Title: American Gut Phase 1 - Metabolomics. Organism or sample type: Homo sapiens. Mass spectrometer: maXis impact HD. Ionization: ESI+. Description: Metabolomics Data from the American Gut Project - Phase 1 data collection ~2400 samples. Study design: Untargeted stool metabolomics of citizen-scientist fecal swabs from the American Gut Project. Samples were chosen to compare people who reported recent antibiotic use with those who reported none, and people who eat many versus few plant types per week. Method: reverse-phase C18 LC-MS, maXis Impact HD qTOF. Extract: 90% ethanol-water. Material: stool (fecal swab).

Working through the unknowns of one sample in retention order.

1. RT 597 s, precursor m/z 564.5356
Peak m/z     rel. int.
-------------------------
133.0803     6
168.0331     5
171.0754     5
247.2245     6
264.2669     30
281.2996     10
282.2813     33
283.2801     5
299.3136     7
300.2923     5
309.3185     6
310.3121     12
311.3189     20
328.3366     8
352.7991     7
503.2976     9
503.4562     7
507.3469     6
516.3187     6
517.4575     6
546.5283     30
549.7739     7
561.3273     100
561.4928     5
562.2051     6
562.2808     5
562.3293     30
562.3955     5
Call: Best ion formula, uncertain: C36H70NO3+.

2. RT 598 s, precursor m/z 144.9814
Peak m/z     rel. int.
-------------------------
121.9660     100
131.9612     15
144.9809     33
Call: Best ion formula, uncertain: C2H7ClO3P+. Much of the strong signal is not assigned to this ion.

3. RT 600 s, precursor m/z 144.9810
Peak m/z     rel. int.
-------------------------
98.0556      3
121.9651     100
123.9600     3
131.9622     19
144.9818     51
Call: Likely inorganic or metal-containing ion.

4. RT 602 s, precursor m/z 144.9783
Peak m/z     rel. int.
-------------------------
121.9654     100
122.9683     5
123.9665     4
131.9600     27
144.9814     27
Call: Likely inorganic or metal-containing ion. A better scan would help confirm this.

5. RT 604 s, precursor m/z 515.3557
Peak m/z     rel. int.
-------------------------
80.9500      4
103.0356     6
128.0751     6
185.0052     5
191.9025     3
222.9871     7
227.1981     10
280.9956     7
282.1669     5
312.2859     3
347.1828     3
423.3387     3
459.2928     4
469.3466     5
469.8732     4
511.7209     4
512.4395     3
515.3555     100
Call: Best ion formula, uncertain: C26H52NaO8+.

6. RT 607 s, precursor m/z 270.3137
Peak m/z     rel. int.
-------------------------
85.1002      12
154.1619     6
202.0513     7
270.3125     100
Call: Best ion formula, uncertain: C18H40N+. A better scan would help confirm this.

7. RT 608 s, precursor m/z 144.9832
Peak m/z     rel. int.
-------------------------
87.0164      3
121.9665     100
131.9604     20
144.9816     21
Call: Best ion formula, uncertain: C5H2N2NaS+. Much of the strong signal is not assigned to this ion.

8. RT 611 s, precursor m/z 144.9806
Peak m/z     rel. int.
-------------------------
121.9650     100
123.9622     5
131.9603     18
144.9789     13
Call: Likely inorganic or metal-containing ion.

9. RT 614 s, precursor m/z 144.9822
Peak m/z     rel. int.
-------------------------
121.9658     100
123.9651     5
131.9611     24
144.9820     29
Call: Likely inorganic or metal-containing ion.

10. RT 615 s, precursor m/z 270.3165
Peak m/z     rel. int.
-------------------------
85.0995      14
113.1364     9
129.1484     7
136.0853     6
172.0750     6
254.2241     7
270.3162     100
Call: Best ion formula, uncertain: C18H40N+.

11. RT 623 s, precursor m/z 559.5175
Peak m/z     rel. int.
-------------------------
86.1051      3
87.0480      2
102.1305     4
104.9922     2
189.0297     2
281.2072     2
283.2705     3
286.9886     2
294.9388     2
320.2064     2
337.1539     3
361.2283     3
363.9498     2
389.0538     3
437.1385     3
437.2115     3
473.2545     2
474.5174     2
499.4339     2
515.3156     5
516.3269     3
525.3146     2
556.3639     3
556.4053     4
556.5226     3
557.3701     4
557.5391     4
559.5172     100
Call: Ion formula C34H68N2NaO2+; adduct and structure open. Another ion of the same compound would help confirm this.

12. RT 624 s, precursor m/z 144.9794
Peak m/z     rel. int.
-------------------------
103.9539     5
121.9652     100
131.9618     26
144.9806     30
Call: Likely inorganic or metal-containing ion.

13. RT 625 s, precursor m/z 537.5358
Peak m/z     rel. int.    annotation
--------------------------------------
281.2946     16           C18H37N2+
282.2788     100          C18H36NO+
283.2826     24
299.3055     12           C18H39N2O+
300.3086     5
537.5394     42
Call: Tentatively N-[2-(hexadecanoylamino)ethyl]hexadecanamide, CCCCCCCCCCCCCCCC(=O)NCCNC(=O)CCCCCCCCCCCCCCC or a related isomer (C34H68N2O2, [M+H]+).
Chance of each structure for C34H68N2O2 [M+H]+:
- N-[2-(hexadecanoylamino)ethyl]hexadecanamide, CCCCCCCCCCCCCCCC(=O)NCCNC(=O)CCCCCCCCCCCCCCC: 67%
- something else: 33%

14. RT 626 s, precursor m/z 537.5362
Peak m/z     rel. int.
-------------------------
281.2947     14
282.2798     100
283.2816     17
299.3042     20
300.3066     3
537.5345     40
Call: Ion formula C34H69N2O2+; adduct and structure open. A better scan would help confirm this.

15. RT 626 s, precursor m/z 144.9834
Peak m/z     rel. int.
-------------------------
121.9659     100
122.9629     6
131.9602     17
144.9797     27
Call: Best ion formula, uncertain: C5H2N2NaS+. A better scan would help confirm this. Much of the strong signal is not assigned to this ion.

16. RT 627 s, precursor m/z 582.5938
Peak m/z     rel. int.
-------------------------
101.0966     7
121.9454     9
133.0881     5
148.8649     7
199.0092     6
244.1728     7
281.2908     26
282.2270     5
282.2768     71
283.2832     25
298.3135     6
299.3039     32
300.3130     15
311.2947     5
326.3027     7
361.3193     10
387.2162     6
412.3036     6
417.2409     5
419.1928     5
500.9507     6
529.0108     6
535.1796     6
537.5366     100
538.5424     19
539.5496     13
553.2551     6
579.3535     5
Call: Best ion formula, uncertain: C36H76N3O2+. A better scan would help confirm this.

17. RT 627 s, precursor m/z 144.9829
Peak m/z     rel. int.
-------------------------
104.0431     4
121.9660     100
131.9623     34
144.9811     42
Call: Best ion formula, uncertain: C5H2N2NaS+. A better scan would help confirm this. Much of the strong signal is not assigned to this ion.

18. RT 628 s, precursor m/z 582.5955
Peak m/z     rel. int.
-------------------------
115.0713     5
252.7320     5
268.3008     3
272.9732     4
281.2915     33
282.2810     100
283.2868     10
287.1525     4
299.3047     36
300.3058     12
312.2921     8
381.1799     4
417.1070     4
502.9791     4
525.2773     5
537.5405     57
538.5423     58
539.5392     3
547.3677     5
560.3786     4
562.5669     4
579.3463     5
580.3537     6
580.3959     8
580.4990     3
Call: Best ion formula, uncertain: C36H76N3O2+. A better scan would help confirm this.

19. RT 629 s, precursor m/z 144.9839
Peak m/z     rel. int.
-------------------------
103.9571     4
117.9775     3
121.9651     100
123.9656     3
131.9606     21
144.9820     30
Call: Best ion formula, uncertain: C5H2N2NaS+. A better scan would help confirm this. Much of the strong signal is not assigned to this ion.
